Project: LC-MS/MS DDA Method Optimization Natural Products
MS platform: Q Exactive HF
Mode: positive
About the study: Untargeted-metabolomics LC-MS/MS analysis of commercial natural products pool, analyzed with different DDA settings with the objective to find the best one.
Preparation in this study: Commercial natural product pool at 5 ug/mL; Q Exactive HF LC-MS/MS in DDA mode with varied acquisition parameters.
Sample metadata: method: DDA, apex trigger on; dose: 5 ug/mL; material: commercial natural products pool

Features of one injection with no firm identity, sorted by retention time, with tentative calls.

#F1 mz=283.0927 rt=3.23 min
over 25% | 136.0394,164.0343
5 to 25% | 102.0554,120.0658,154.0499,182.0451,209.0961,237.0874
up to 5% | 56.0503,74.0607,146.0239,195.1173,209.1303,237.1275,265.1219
Tentatively N-(3-formamido-2-hydroxybenzoyl)-l-threonine, CC(O)C(NC(=O)c1cccc(NC=O)c1O)C(=O)O or a related isomer (C12H14N2O6, [M+H]+).
Annotated peaks: 237.0874 = C11H13N2O4+ (loss of CH2O2); 182.0451 = C8H8NO4+; 164.0343 = C8H6NO3+; 154.0499 = C7H8NO3+; 136.0394 = C7H6NO2+; 120.0658 = C4H10NO3+; 102.0554 = C4H8NO2+
Candidates for C12H14N2O6 [M+H]+, with the chance of each: 37% N-(3-formamido-2-hydroxybenzoyl)-l-threonine, CC(O)C(NC(=O)c1cccc(NC=O)c1O)C(=O)O; 5% COC(=O)C(CO)NC(=O)c1cccc(NC=O)c1O; 4% CC(OC(=O)c1cccc(NC=O)c1O)C(N)C(=O)O (in silico); 54% none of these

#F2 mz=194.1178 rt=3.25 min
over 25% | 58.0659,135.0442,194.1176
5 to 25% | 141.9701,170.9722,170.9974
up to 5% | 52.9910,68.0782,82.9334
Tentatively (4-carboxyphenyl)methyl-trimethylazanium, C[N+](C)(C)Cc1ccc(C(=O)O)cc1 (C11H16NO2, [M]+).
Annotated peaks: 194.1176 = precursor; 135.0442 = C8H7O2+ (loss of C3H9N); 58.0659 = C3H8N+
Candidates for C11H16NO2 [M]+, with the chance of each: 56% (4-carboxyphenyl)methyl-trimethylazanium, C[N+](C)(C)Cc1ccc(C(=O)O)cc1; 6% (3-carboxyphenyl)methyl-trimethylazanium, C[N+](C)(C)Cc1cccc(C(=O)O)c1; 38% none of these

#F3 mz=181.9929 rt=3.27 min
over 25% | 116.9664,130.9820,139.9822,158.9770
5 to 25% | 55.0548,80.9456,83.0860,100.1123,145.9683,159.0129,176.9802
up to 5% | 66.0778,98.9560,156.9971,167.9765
Likely inorganic or metal-containing ion.

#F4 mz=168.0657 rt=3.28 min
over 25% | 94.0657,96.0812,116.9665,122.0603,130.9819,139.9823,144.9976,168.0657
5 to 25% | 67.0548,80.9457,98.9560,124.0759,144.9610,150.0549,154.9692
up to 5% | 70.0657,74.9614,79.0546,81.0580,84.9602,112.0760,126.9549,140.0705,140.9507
Composition C8H10NO3+; not identified further. Another ion of the same compound would help confirm this.

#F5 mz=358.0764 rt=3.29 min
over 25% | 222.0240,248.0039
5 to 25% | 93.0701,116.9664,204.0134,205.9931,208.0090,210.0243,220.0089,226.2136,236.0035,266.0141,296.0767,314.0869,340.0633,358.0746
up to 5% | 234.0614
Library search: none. No formula scored well. Losses from the precursor: CO2 to 314.0869. By mass alone: 93.0701 C7H9+.

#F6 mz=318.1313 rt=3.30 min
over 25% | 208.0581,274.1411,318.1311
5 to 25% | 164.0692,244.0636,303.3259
Tentatively CC12OC(=O)C1(C(O)C1C=CCCC1)NC(=O)C2CCO (C15H21NO5, [M+Na]+).
Annotated peaks: 318.1311 = precursor; 274.1411 = C14H21NNaO3+ (loss of CO2); 208.0581 = C8H11NNaO4+; 164.0692 = C7H11NNaO2+
Candidates for C15H21NO5 [M+Na]+, with the chance of each: 66% CC12OC(=O)C1(C(O)C1C=CCCC1)NC(=O)C2CCO; 5% CC12OCCC1C(=O)NC2(C(=O)O)C(O)C1C=CCCC1; 29% none of these

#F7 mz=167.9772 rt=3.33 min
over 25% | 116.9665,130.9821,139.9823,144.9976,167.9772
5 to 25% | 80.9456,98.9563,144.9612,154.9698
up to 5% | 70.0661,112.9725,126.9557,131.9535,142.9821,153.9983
Likely inorganic or metal-containing ion.

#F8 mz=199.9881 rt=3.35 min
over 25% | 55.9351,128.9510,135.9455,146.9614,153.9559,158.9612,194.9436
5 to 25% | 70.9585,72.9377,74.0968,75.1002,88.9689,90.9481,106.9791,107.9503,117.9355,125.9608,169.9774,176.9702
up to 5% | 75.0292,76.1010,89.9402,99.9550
Likely inorganic or metal-containing ion.

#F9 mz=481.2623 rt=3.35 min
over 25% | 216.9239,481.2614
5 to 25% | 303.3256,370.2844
Composition C20H42NaO11+; not identified further. Another ion of the same compound would help confirm this.

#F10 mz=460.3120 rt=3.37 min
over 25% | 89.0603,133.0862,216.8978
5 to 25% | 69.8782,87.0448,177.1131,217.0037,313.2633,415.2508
Tentatively PEG-10EO, CCOCCOCCOCCOCCOCCOCCOCCOCCOCCO (C20H42O10, [M+NH4]+).
Annotated peaks: 177.1131 = C8H17O4+; 133.0862 = C6H13O3+; 89.0603 = C4H9O2+; 87.0448 = C4H7O2+
Candidates for C20H42O10 [M+NH4]+, with the chance of each: 51% PEG-10EO, CCOCCOCCOCCOCCOCCOCCOCCOCCOCCO; 49% none of these

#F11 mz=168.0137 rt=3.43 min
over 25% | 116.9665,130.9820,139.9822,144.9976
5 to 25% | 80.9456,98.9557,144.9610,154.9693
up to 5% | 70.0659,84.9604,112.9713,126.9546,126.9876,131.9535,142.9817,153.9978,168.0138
Likely inorganic or metal-containing ion.

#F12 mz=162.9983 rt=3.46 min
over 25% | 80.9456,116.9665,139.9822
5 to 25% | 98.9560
Likely inorganic or metal-containing ion.

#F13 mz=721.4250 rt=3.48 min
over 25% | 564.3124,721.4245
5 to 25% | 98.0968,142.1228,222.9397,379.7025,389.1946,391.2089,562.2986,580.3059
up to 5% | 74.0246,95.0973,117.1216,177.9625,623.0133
Best ion formula, uncertain: C36H62N2NaO11+.

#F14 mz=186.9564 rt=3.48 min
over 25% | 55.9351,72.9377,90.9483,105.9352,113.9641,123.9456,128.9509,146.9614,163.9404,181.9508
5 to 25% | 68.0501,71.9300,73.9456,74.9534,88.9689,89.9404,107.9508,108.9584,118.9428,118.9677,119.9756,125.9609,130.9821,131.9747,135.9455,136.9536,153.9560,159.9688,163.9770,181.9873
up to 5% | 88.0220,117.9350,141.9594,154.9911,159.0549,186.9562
Likely inorganic or metal-containing ion.

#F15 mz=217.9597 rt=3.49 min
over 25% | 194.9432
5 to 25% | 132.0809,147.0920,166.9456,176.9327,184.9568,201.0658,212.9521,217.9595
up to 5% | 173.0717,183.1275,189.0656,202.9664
Likely inorganic or metal-containing ion.

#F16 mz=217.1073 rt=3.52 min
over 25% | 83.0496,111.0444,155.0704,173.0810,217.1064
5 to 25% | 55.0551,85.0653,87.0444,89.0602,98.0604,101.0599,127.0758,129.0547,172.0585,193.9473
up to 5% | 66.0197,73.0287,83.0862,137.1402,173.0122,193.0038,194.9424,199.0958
Tentatively Lactone G (AA-DEG), O=C1CCCCC(=O)OCCOCCO1 (C10H16O5, [M+H]+).
Annotated peaks: 217.1064 = precursor; 199.0958 = C10H15O4+ (loss of H2O); 173.0810 = C8H13O4+ (loss of C2H4O); 155.0704 = C8H11O3+ (loss of C2H6O2); 129.0547 = C6H9O3+ (loss of C4H8O2); 127.0758 = C7H11O2+ (loss of C3H6O3); 111.0444 = C6H7O2+; 101.0599 = C5H9O2+; 89.0602 = C4H9O2+; 87.0444 = C4H7O2+; 85.0653 = C5H9O+; 83.0496 = C5H7O+; 55.0551 = C4H7+
Candidates for C10H16O5 [M+H]+, with the chance of each: 61% Lactone G (AA-DEG), O=C1CCCCC(=O)OCCOCCO1; 39% none of these
